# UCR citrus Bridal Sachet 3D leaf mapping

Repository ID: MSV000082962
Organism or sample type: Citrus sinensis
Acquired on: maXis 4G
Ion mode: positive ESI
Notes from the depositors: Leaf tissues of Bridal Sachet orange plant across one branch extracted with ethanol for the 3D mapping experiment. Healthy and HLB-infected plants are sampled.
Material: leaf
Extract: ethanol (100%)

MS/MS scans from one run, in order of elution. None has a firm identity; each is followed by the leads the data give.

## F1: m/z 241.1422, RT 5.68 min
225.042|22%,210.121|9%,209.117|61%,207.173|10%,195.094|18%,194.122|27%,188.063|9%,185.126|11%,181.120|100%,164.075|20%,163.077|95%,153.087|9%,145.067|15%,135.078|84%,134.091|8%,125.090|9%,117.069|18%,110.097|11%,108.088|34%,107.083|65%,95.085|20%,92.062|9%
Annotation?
Ion formula C13H21O4+; adduct and structure open. A better scan would help confirm this. Much of the strong signal is not assigned to this ion.

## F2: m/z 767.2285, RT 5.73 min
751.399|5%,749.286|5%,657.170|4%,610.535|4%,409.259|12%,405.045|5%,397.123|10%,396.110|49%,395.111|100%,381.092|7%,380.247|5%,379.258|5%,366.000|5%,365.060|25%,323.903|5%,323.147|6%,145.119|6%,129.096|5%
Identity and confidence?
Ion formula C40H40NaO14+; adduct and structure open. A better scan would help confirm this. Confidence 0.98.

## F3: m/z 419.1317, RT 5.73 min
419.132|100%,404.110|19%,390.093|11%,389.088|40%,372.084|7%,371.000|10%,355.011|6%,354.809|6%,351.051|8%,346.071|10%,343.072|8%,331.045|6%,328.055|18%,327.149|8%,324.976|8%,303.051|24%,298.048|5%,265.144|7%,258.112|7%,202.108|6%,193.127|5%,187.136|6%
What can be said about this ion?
Best ion formula, uncertain: C21H23O9+.

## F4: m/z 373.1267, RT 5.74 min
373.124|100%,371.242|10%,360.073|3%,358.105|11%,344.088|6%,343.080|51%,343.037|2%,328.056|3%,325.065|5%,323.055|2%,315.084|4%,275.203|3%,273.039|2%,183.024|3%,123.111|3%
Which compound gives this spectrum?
Likely formula C20H20O7 ([M+H]+, ion C20H21O7+). Confidence 0.90.
Possible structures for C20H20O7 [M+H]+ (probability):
  Auranetin, COc1ccc(-c2oc3c(OC)c(OC)c(OC)cc3c(=O)c2OC)cc1 0.10
  Tangeritin, COc1ccc(-c2cc(=O)c3c(OC)c(OC)c(OC)c(OC)c3o2)cc1 0.03
  something else 0.87
Annotated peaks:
  273.039: C14H9O6+
  315.084: C17H15O6+ (loss of C3H6O)
  343.080: C18H15O7+ (loss of C2H6)
  373.124: precursor

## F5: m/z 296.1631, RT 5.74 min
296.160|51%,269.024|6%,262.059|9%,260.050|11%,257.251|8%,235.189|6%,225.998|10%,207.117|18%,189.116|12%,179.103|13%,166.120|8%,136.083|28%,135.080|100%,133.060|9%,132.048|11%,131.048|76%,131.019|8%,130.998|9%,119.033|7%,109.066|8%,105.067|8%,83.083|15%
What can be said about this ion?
Ranked ion formulas (unconfirmed): C11H26N3O4S+ 0.11. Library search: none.

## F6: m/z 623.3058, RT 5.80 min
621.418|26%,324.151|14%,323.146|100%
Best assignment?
Best ion formula, uncertain: C30H48NaO12+. Confidence 0.52.

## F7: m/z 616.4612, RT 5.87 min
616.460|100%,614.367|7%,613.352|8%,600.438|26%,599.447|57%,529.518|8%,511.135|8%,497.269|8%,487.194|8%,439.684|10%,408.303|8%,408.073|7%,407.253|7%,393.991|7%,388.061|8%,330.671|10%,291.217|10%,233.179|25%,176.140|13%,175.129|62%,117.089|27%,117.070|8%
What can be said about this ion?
Best ion formula, uncertain: C30H66NO11+. A better scan would help confirm this.

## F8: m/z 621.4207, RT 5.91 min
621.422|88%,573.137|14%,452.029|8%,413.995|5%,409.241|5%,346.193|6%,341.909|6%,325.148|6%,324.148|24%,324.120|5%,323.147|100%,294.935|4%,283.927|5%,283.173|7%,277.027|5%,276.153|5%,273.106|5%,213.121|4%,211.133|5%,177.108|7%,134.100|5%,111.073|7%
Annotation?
Best ion formula, uncertain: C30H62NaO11+. Another ion of the same compound would help confirm this.

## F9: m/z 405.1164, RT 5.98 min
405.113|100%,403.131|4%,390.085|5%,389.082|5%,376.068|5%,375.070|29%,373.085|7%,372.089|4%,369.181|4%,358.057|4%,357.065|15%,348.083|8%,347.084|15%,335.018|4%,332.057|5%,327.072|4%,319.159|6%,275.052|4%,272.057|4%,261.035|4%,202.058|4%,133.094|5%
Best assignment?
Best ion formula, uncertain: C20H21O9+.

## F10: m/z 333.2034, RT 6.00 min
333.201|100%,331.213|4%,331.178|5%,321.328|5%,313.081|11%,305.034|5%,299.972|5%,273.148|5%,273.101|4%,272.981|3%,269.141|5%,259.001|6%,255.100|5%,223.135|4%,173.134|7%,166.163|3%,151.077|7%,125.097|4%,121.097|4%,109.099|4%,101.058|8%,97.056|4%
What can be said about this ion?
Best ion formula, uncertain: C20H29O4+. A better scan would help confirm this.

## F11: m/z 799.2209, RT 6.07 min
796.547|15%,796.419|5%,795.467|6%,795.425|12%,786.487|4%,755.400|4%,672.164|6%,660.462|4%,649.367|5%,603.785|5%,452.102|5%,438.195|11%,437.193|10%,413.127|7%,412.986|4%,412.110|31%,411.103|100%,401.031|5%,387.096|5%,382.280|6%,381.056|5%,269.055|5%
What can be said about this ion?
Ion formula C40H40NaO16+; adduct and structure open. A better scan would help confirm this. Confidence 0.96.
Annotated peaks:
  269.055: C17H10NaO2+
  387.096: C25H16NaO3+

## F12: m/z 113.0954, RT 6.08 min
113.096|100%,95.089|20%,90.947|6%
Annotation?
Ion formula C7H13O+; adduct and structure open. A better scan would help confirm this.

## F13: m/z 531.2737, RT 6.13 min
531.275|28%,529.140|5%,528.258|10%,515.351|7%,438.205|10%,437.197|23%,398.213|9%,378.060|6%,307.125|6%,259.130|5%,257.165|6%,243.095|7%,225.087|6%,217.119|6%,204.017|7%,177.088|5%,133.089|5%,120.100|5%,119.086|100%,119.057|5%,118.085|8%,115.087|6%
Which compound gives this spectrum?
Small ions: 120.100 C5H14NO2+, 119.086 C9H11+, 118.085 C5H12NO2+, 115.087 C5H11N2O+. Formula: undetermined. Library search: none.

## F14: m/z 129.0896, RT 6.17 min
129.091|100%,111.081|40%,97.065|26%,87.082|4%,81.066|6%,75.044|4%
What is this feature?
Best ion formula, uncertain: C7H13O2+. Confidence 0.76.
Possible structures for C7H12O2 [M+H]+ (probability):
  CC1CCC(=O)OC1C 0.07
  2-methoxycyclohex-2-en-1-ol, COC1=CCCCC1O 0.03
  something else 0.90
Annotated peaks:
  75.044: C3H7O2+ (loss of C4H6)
  87.082: C5H11O+ (loss of C2H2O)
  97.065: C6H9O+ (loss of CH4O)
  111.081: C7H11O+ (loss of H2O)
  129.091: precursor

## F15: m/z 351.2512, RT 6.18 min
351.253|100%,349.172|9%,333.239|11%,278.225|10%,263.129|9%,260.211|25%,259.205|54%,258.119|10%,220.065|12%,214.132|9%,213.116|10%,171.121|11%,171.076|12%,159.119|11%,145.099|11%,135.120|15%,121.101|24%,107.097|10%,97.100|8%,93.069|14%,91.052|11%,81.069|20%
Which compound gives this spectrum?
A weak lead: MG 18:4, C21H34O4, [M+H]+.

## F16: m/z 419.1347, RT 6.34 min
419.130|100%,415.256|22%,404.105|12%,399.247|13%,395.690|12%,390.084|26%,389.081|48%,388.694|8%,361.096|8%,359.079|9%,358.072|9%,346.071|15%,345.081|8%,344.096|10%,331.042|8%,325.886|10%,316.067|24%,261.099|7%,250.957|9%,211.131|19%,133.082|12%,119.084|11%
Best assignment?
Best ion formula, uncertain: C21H23O9+.

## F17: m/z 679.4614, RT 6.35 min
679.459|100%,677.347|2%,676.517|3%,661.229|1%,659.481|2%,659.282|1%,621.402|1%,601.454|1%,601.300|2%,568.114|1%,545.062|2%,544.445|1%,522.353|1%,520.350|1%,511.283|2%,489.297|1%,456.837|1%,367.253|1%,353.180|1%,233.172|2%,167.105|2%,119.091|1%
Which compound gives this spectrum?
Best ion formula, uncertain: C33H68NaO12+. Another ion of the same compound would help confirm this.

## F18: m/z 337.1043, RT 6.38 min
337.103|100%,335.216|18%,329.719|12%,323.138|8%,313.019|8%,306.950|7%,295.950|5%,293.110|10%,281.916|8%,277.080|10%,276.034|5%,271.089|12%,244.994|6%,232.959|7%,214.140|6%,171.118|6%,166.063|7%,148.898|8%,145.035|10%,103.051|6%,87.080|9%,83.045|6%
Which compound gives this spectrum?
Best ion formula, uncertain: C18H18NaO5+. Another ion of the same compound would help confirm this.

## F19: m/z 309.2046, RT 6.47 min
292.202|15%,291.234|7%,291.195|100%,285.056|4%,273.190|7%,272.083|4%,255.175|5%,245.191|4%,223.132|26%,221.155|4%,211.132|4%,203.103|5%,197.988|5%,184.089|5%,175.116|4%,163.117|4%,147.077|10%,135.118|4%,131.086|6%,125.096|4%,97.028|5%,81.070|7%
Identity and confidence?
Best ion formula, uncertain: C18H29O4+. Confidence 0.59.
Annotated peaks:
  81.070: C6H9+
  97.028: C5H5O2+
  125.096: C8H13O+
  131.086: C10H11+
  211.132: C12H19O3+ (loss of C6H10O)
  223.132: C13H19O3+ (loss of C5H10O)
  245.191: C17H25O+ (loss of CH2O2 + H2O)
  255.175: C18H23O+ (loss of 3 H2O)
  291.195: C18H27O3+ (loss of H2O)

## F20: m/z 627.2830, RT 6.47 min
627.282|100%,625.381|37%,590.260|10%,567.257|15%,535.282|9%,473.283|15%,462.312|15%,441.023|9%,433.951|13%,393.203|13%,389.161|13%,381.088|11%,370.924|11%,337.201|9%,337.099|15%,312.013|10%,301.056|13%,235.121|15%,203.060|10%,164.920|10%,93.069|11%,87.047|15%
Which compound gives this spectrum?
Best ion formula, uncertain: C35H39N4O7+. The call may need more than this one scan. Confidence 0.58.
Annotated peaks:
  93.069: C7H9+
  235.121: C16H15N2+
  301.056: C13H9N4O5+
  381.088: C23H13N2O4+
  567.257: C33H35N4O5+ (loss of C2H4O2)
  627.282: precursor

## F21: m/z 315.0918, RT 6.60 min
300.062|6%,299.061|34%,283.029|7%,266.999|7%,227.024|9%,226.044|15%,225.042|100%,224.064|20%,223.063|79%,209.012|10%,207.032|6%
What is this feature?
Reads as siloxane background ion. Confidence 0.95.

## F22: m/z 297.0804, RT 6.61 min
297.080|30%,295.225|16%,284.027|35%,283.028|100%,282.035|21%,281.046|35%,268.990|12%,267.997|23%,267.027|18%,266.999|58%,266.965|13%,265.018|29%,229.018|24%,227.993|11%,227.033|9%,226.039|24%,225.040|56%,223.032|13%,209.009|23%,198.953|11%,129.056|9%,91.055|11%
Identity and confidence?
Precursor loses C5H8 to 229.018. Small ions: 91.055 C7H7+. Formula: undetermined. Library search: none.
